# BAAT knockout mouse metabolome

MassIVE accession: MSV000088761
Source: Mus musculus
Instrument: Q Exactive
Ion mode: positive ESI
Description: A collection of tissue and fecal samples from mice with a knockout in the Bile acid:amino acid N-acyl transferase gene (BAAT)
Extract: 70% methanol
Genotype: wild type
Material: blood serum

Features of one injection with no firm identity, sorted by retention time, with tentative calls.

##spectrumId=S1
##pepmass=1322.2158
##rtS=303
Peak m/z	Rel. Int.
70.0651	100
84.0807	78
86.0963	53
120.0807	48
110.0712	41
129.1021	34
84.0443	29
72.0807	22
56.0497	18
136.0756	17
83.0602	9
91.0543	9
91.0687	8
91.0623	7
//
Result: By mass alone: 136.0756 C8H10NO+, 129.1021 C6H13N2O+, 120.0807 C8H10N+, 110.0712 C5H8N3+, 91.0543 C7H7+, 86.0963 C5H12N+, 84.0807 C5H10N+, 84.0443 C4H6NO+, 83.0602 C4H7N2+, 72.0807 C4H10N+, 70.0651 C4H8N+, 56.0497 C3H6N+. Possible markers: 136.0756 (tyrosine immonium), 120.0807 (phenylalanine immonium), 110.0712 (histidine immonium).

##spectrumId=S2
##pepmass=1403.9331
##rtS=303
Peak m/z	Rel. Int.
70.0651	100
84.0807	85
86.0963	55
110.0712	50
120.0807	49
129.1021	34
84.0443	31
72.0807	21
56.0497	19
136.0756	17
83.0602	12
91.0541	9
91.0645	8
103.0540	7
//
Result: By mass alone: 136.0756 C8H10NO+, 129.1021 C6H13N2O+, 120.0807 C8H10N+, 110.0712 C5H8N3+, 103.0540 C8H7+, 91.0541 C7H7+, 86.0963 C5H12N+, 84.0807 C5H10N+, 84.0443 C4H6NO+, 83.0602 C4H7N2+, 72.0807 C4H10N+, 70.0651 C4H8N+, 56.0497 C3H6N+. Possible markers: 136.0756 (tyrosine immonium), 120.0807 (phenylalanine immonium), 110.0712 (histidine immonium).

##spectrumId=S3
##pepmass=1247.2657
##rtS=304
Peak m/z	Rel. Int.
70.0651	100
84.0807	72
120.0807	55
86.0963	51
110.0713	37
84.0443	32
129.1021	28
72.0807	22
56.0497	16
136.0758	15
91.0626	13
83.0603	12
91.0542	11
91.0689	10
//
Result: By mass alone: 136.0758 C8H10NO+, 129.1021 C6H13N2O+, 120.0807 C8H10N+, 110.0713 C5H8N3+, 91.0542 C7H7+, 86.0963 C5H12N+, 84.0807 C5H10N+, 84.0443 C4H6NO+, 83.0603 C4H7N2+, 72.0807 C4H10N+, 70.0651 C4H8N+, 56.0497 C3H6N+. Possible markers: 120.0807 (phenylalanine immonium), 110.0713 (histidine immonium), 86.0963 (leucine or isoleucine immonium).

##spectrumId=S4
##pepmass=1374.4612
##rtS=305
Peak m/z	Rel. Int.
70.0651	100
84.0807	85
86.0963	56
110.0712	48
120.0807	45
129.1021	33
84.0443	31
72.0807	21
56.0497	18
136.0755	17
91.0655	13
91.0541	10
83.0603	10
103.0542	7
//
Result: By mass alone: 136.0755 C8H10NO+, 129.1021 C6H13N2O+, 120.0807 C8H10N+, 110.0712 C5H8N3+, 103.0542 C8H7+, 91.0541 C7H7+, 86.0963 C5H12N+, 84.0807 C5H10N+, 84.0443 C4H6NO+, 83.0603 C4H7N2+, 72.0807 C4H10N+, 70.0651 C4H8N+, 56.0497 C3H6N+. Possible markers: 136.0755 (tyrosine immonium), 120.0807 (phenylalanine immonium), 110.0712 (histidine immonium).

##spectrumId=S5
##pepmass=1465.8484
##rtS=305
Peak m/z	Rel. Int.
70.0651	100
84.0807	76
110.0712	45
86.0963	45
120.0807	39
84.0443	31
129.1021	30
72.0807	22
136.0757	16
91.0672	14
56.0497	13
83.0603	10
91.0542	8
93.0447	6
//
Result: By mass alone: 136.0757 C8H10NO+, 129.1021 C6H13N2O+, 120.0807 C8H10N+, 110.0712 C5H8N3+, 93.0447 C5H5N2+, 91.0542 C7H7+, 86.0963 C5H12N+, 84.0807 C5H10N+, 84.0443 C4H6NO+, 83.0603 C4H7N2+, 72.0807 C4H10N+, 70.0651 C4H8N+, 56.0497 C3H6N+. Possible markers: 136.0757 (tyrosine immonium), 120.0807 (phenylalanine immonium), 110.0712 (histidine immonium).

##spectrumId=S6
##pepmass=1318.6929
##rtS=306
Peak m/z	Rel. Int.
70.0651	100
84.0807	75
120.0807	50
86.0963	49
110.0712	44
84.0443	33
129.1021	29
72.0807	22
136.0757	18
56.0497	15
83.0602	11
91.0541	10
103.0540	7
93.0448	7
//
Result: By mass alone: 136.0757 C8H10NO+, 129.1021 C6H13N2O+, 120.0807 C8H10N+, 110.0712 C5H8N3+, 103.0540 C8H7+, 93.0448 C5H5N2+, 91.0541 C7H7+, 86.0963 C5H12N+, 84.0807 C5H10N+, 84.0443 C4H6NO+, 83.0602 C4H7N2+, 72.0807 C4H10N+, 70.0651 C4H8N+, 56.0497 C3H6N+. Possible markers: 136.0757 (tyrosine immonium), 120.0807 (phenylalanine immonium), 110.0712 (histidine immonium).

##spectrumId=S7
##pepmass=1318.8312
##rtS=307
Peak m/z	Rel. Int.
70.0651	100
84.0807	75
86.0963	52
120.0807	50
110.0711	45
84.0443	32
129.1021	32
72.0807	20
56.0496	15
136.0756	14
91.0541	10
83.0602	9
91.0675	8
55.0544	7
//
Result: By mass alone: 136.0756 C8H10NO+, 129.1021 C6H13N2O+, 120.0807 C8H10N+, 110.0711 C5H8N3+, 91.0541 C7H7+, 86.0963 C5H12N+, 84.0807 C5H10N+, 84.0443 C4H6NO+, 83.0602 C4H7N2+, 72.0807 C4H10N+, 70.0651 C4H8N+, 56.0496 C3H6N+, 55.0544 C4H7+. Possible markers: 120.0807 (phenylalanine immonium), 110.0711 (histidine immonium), 86.0963 (leucine or isoleucine immonium).

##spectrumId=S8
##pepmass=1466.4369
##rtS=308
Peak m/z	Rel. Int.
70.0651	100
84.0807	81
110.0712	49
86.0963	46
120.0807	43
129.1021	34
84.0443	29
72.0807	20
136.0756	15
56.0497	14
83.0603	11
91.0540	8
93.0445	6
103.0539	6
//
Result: By mass alone: 136.0756 C8H10NO+, 129.1021 C6H13N2O+, 120.0807 C8H10N+, 110.0712 C5H8N3+, 103.0539 C8H7+, 93.0445 C5H5N2+, 91.0540 C7H7+, 86.0963 C5H12N+, 84.0807 C5H10N+, 84.0443 C4H6NO+, 83.0603 C4H7N2+, 72.0807 C4H10N+, 70.0651 C4H8N+, 56.0497 C3H6N+. Possible markers: 136.0756 (tyrosine immonium), 120.0807 (phenylalanine immonium), 110.0712 (histidine immonium).

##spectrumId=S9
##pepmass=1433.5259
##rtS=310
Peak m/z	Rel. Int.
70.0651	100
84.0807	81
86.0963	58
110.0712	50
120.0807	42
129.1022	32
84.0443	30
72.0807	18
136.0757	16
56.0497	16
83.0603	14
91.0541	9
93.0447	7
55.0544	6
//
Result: By mass alone: 136.0757 C8H10NO+, 129.1022 C6H13N2O+, 120.0807 C8H10N+, 110.0712 C5H8N3+, 93.0447 C5H5N2+, 91.0541 C7H7+, 86.0963 C5H12N+, 84.0807 C5H10N+, 84.0443 C4H6NO+, 83.0603 C4H7N2+, 72.0807 C4H10N+, 70.0651 C4H8N+, 56.0497 C3H6N+, 55.0544 C4H7+. Possible markers: 136.0757 (tyrosine immonium), 120.0807 (phenylalanine immonium), 110.0712 (histidine immonium).

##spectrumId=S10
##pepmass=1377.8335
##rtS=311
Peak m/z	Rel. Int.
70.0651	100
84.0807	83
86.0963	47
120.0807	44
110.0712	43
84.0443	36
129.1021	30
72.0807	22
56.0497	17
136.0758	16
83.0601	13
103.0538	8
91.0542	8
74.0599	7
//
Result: By mass alone: 136.0758 C8H10NO+, 129.1021 C6H13N2O+, 120.0807 C8H10N+, 110.0712 C5H8N3+, 103.0538 C8H7+, 91.0542 C7H7+, 86.0963 C5H12N+, 84.0807 C5H10N+, 84.0443 C4H6NO+, 83.0601 C4H7N2+, 74.0599 C3H8NO+, 72.0807 C4H10N+, 70.0651 C4H8N+, 56.0497 C3H6N+. Possible markers: 136.0758 (tyrosine immonium), 120.0807 (phenylalanine immonium), 110.0712 (histidine immonium).

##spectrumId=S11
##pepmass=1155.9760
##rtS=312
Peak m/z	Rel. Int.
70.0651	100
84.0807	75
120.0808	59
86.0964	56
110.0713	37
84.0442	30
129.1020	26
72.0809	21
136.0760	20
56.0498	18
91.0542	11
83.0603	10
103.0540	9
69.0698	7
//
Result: By mass alone: 136.0760 C8H10NO+, 129.1020 C6H13N2O+, 120.0808 C8H10N+, 110.0713 C5H8N3+, 103.0540 C8H7+, 91.0542 C7H7+, 86.0964 C5H12N+, 84.0807 C5H10N+, 84.0442 C4H6NO+, 83.0603 C4H7N2+, 72.0809 C4H10N+, 70.0651 C4H8N+, 69.0698 C5H9+, 56.0498 C3H6N+. Possible markers: 136.0760 (tyrosine immonium), 120.0808 (phenylalanine immonium), 110.0713 (histidine immonium).

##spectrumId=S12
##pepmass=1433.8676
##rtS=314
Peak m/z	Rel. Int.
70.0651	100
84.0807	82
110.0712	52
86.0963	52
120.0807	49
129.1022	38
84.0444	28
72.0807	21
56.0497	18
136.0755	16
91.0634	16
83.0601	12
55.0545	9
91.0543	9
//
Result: By mass alone: 136.0755 C8H10NO+, 129.1022 C6H13N2O+, 120.0807 C8H10N+, 110.0712 C5H8N3+, 91.0543 C7H7+, 86.0963 C5H12N+, 84.0807 C5H10N+, 84.0444 C4H6NO+, 83.0601 C4H7N2+, 72.0807 C4H10N+, 70.0651 C4H8N+, 56.0497 C3H6N+, 55.0545 C4H7+. Possible markers: 136.0755 (tyrosine immonium), 120.0807 (phenylalanine immonium), 110.0712 (histidine immonium).

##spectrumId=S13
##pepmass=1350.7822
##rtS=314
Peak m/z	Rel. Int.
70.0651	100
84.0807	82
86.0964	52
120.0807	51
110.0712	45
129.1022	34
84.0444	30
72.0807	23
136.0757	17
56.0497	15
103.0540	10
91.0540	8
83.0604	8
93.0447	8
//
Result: By mass alone: 136.0757 C8H10NO+, 129.1022 C6H13N2O+, 120.0807 C8H10N+, 110.0712 C5H8N3+, 103.0540 C8H7+, 93.0447 C5H5N2+, 91.0540 C7H7+, 86.0964 C5H12N+, 84.0807 C5H10N+, 84.0444 C4H6NO+, 83.0604 C4H7N2+, 72.0807 C4H10N+, 70.0651 C4H8N+, 56.0497 C3H6N+. Possible markers: 136.0757 (tyrosine immonium), 120.0807 (phenylalanine immonium), 110.0712 (histidine immonium).

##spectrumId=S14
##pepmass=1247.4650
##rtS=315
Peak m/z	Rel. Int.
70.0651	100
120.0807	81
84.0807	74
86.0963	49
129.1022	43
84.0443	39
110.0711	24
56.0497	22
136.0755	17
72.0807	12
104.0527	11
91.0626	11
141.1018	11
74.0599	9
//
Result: By mass alone: 141.1018 C7H13N2O+, 136.0755 C8H10NO+, 129.1022 C6H13N2O+, 120.0807 C8H10N+, 110.0711 C5H8N3+, 86.0963 C5H12N+, 84.0807 C5H10N+, 84.0443 C4H6NO+, 74.0599 C3H8NO+, 72.0807 C4H10N+, 70.0651 C4H8N+, 56.0497 C3H6N+. Possible markers: 136.0755 (tyrosine immonium), 120.0807 (phenylalanine immonium), 110.0711 (histidine immonium).

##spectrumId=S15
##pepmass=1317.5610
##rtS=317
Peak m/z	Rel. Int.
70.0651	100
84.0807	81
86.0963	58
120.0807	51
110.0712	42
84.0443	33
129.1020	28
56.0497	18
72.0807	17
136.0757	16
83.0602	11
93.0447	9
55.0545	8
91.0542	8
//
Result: By mass alone: 136.0757 C8H10NO+, 129.1020 C6H13N2O+, 120.0807 C8H10N+, 110.0712 C5H8N3+, 93.0447 C5H5N2+, 91.0542 C7H7+, 86.0963 C5H12N+, 84.0807 C5H10N+, 84.0443 C4H6NO+, 83.0602 C4H7N2+, 72.0807 C4H10N+, 70.0651 C4H8N+, 56.0497 C3H6N+, 55.0545 C4H7+. Possible markers: 136.0757 (tyrosine immonium), 120.0807 (phenylalanine immonium), 110.0712 (histidine immonium).

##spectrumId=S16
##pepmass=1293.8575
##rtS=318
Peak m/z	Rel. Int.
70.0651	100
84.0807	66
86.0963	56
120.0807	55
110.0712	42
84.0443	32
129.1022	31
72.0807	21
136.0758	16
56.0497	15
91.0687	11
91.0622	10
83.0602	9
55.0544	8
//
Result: By mass alone: 136.0758 C8H10NO+, 129.1022 C6H13N2O+, 120.0807 C8H10N+, 110.0712 C5H8N3+, 86.0963 C5H12N+, 84.0807 C5H10N+, 84.0443 C4H6NO+, 83.0602 C4H7N2+, 72.0807 C4H10N+, 70.0651 C4H8N+, 56.0497 C3H6N+, 55.0544 C4H7+. Possible markers: 136.0758 (tyrosine immonium), 120.0807 (phenylalanine immonium), 110.0712 (histidine immonium).

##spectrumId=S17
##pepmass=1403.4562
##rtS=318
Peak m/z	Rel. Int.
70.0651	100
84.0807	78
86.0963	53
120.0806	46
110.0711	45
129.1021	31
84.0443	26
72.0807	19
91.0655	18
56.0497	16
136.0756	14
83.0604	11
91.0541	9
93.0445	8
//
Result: By mass alone: 136.0756 C8H10NO+, 129.1021 C6H13N2O+, 120.0806 C8H10N+, 110.0711 C5H8N3+, 93.0445 C5H5N2+, 91.0541 C7H7+, 86.0963 C5H12N+, 84.0807 C5H10N+, 84.0443 C4H6NO+, 83.0604 C4H7N2+, 72.0807 C4H10N+, 70.0651 C4H8N+, 56.0497 C3H6N+. Possible markers: 120.0806 (phenylalanine immonium), 110.0711 (histidine immonium), 86.0963 (leucine or isoleucine immonium).

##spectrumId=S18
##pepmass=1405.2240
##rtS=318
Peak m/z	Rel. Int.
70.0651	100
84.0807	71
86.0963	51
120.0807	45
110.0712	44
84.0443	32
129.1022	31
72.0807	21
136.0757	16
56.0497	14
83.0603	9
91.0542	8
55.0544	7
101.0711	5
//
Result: By mass alone: 136.0757 C8H10NO+, 129.1022 C6H13N2O+, 120.0807 C8H10N+, 110.0712 C5H8N3+, 101.0711 C4H9N2O+, 91.0542 C7H7+, 86.0963 C5H12N+, 84.0807 C5H10N+, 84.0443 C4H6NO+, 83.0603 C4H7N2+, 72.0807 C4H10N+, 70.0651 C4H8N+, 56.0497 C3H6N+, 55.0544 C4H7+. Possible markers: 136.0757 (tyrosine immonium), 120.0807 (phenylalanine immonium), 110.0712 (histidine immonium).

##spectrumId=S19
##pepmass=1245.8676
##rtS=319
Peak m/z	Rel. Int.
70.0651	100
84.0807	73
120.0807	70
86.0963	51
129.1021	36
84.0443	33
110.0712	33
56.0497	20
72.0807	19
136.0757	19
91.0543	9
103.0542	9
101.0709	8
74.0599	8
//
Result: By mass alone: 136.0757 C8H10NO+, 129.1021 C6H13N2O+, 120.0807 C8H10N+, 110.0712 C5H8N3+, 103.0542 C8H7+, 101.0709 C4H9N2O+, 91.0543 C7H7+, 86.0963 C5H12N+, 84.0807 C5H10N+, 84.0443 C4H6NO+, 74.0599 C3H8NO+, 72.0807 C4H10N+, 70.0651 C4H8N+, 56.0497 C3H6N+. Possible markers: 136.0757 (tyrosine immonium), 120.0807 (phenylalanine immonium), 110.0712 (histidine immonium).

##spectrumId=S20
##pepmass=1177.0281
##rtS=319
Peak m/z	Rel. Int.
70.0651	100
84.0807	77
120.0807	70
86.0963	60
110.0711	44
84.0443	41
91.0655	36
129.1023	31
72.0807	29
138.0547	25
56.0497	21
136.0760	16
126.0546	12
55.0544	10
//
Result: By mass alone: 138.0547 C7H8NO2+, 136.0760 C8H10NO+, 129.1023 C6H13N2O+, 126.0546 C6H8NO2+, 120.0807 C8H10N+, 110.0711 C5H8N3+, 86.0963 C5H12N+, 84.0807 C5H10N+, 84.0443 C4H6NO+, 72.0807 C4H10N+, 70.0651 C4H8N+, 56.0497 C3H6N+, 55.0544 C4H7+. Possible markers: 136.0760 (tyrosine immonium), 120.0807 (phenylalanine immonium), 110.0711 (histidine immonium).

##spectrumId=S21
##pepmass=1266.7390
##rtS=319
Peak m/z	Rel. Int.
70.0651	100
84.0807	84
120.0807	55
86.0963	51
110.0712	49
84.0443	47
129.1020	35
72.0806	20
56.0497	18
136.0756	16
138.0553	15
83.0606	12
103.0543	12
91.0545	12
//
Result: By mass alone: 138.0553 C7H8NO2+, 136.0756 C8H10NO+, 129.1020 C6H13N2O+, 120.0807 C8H10N+, 110.0712 C5H8N3+, 103.0543 C8H7+, 91.0545 C7H7+, 86.0963 C5H12N+, 84.0807 C5H10N+, 84.0443 C4H6NO+, 83.0606 C4H7N2+, 72.0806 C4H10N+, 70.0651 C4H8N+, 56.0497 C3H6N+. Possible markers: 136.0756 (tyrosine immonium), 120.0807 (phenylalanine immonium), 110.0712 (histidine immonium).

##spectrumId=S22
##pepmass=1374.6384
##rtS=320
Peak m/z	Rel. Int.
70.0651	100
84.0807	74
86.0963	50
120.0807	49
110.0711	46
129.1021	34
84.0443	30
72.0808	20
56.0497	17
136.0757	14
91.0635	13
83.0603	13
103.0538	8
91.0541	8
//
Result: By mass alone: 136.0757 C8H10NO+, 129.1021 C6H13N2O+, 120.0807 C8H10N+, 110.0711 C5H8N3+, 103.0538 C8H7+, 91.0541 C7H7+, 86.0963 C5H12N+, 84.0807 C5H10N+, 84.0443 C4H6NO+, 83.0603 C4H7N2+, 72.0808 C4H10N+, 70.0651 C4H8N+, 56.0497 C3H6N+. Possible markers: 120.0807 (phenylalanine immonium), 110.0711 (histidine immonium), 86.0963 (leucine or isoleucine immonium).

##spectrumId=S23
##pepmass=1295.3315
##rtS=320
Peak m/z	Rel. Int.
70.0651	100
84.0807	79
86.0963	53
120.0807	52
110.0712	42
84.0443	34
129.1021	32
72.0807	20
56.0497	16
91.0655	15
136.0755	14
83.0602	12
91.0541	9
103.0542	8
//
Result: By mass alone: 136.0755 C8H10NO+, 129.1021 C6H13N2O+, 120.0807 C8H10N+, 110.0712 C5H8N3+, 103.0542 C8H7+, 91.0541 C7H7+, 86.0963 C5H12N+, 84.0807 C5H10N+, 84.0443 C4H6NO+, 83.0602 C4H7N2+, 72.0807 C4H10N+, 70.0651 C4H8N+, 56.0497 C3H6N+. Possible markers: 120.0807 (phenylalanine immonium), 110.0712 (histidine immonium), 86.0963 (leucine or isoleucine immonium).

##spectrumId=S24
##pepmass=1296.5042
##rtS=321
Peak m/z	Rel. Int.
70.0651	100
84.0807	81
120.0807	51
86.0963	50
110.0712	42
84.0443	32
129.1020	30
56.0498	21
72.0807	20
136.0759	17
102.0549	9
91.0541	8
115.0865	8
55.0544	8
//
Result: By mass alone: 136.0759 C8H10NO+, 129.1020 C6H13N2O+, 120.0807 C8H10N+, 115.0865 C5H11N2O+, 110.0712 C5H8N3+, 102.0549 C4H8NO2+, 91.0541 C7H7+, 86.0963 C5H12N+, 84.0807 C5H10N+, 84.0443 C4H6NO+, 72.0807 C4H10N+, 70.0651 C4H8N+, 56.0498 C3H6N+, 55.0544 C4H7+. Possible markers: 136.0759 (tyrosine immonium), 120.0807 (phenylalanine immonium), 110.0712 (histidine immonium).

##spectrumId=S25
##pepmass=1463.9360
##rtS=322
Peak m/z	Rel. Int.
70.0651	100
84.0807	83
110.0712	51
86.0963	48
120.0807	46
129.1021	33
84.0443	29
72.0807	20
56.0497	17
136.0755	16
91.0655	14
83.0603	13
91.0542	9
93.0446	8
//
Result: By mass alone: 136.0755 C8H10NO+, 129.1021 C6H13N2O+, 120.0807 C8H10N+, 110.0712 C5H8N3+, 93.0446 C5H5N2+, 91.0542 C7H7+, 86.0963 C5H12N+, 84.0807 C5H10N+, 84.0443 C4H6NO+, 83.0603 C4H7N2+, 72.0807 C4H10N+, 70.0651 C4H8N+, 56.0497 C3H6N+. Possible markers: 136.0755 (tyrosine immonium), 120.0807 (phenylalanine immonium), 110.0712 (histidine immonium).

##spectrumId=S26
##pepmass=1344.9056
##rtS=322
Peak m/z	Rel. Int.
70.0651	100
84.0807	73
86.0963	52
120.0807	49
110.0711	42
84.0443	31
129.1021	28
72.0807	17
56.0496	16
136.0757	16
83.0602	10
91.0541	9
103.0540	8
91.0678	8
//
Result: By mass alone: 136.0757 C8H10NO+, 129.1021 C6H13N2O+, 120.0807 C8H10N+, 110.0711 C5H8N3+, 103.0540 C8H7+, 91.0541 C7H7+, 86.0963 C5H12N+, 84.0807 C5H10N+, 84.0443 C4H6NO+, 83.0602 C4H7N2+, 72.0807 C4H10N+, 70.0651 C4H8N+, 56.0496 C3H6N+. Possible markers: 136.0757 (tyrosine immonium), 120.0807 (phenylalanine immonium), 110.0711 (histidine immonium).

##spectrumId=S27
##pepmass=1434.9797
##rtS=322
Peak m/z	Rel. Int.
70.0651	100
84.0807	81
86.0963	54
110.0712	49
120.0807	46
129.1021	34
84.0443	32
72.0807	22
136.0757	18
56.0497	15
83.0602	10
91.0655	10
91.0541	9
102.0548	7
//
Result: By mass alone: 136.0757 C8H10NO+, 129.1021 C6H13N2O+, 120.0807 C8H10N+, 110.0712 C5H8N3+, 102.0548 C4H8NO2+, 91.0541 C7H7+, 86.0963 C5H12N+, 84.0807 C5H10N+, 84.0443 C4H6NO+, 83.0602 C4H7N2+, 72.0807 C4H10N+, 70.0651 C4H8N+, 56.0497 C3H6N+. Possible markers: 136.0757 (tyrosine immonium), 120.0807 (phenylalanine immonium), 110.0712 (histidine immonium).

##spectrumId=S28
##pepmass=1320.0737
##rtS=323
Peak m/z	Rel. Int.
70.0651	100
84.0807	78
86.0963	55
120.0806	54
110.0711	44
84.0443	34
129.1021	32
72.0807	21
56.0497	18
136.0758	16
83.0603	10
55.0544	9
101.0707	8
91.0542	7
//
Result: By mass alone: 136.0758 C8H10NO+, 129.1021 C6H13N2O+, 120.0806 C8H10N+, 110.0711 C5H8N3+, 101.0707 C4H9N2O+, 91.0542 C7H7+, 86.0963 C5H12N+, 84.0807 C5H10N+, 84.0443 C4H6NO+, 83.0603 C4H7N2+, 72.0807 C4H10N+, 70.0651 C4H8N+, 56.0497 C3H6N+, 55.0544 C4H7+. Possible markers: 136.0758 (tyrosine immonium), 120.0806 (phenylalanine immonium), 110.0711 (histidine immonium).

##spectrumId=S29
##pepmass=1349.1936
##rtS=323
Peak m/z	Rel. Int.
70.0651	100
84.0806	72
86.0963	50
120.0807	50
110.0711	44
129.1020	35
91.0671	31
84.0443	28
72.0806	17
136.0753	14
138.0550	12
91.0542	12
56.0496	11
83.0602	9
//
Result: By mass alone: 138.0550 C7H8NO2+, 136.0753 C8H10NO+, 129.1020 C6H13N2O+, 120.0807 C8H10N+, 110.0711 C5H8N3+, 91.0542 C7H7+, 86.0963 C5H12N+, 84.0806 C5H10N+, 84.0443 C4H6NO+, 83.0602 C4H7N2+, 72.0806 C4H10N+, 70.0651 C4H8N+, 56.0496 C3H6N+. Possible markers: 120.0807 (phenylalanine immonium), 110.0711 (histidine immonium), 86.0963 (leucine or isoleucine immonium).
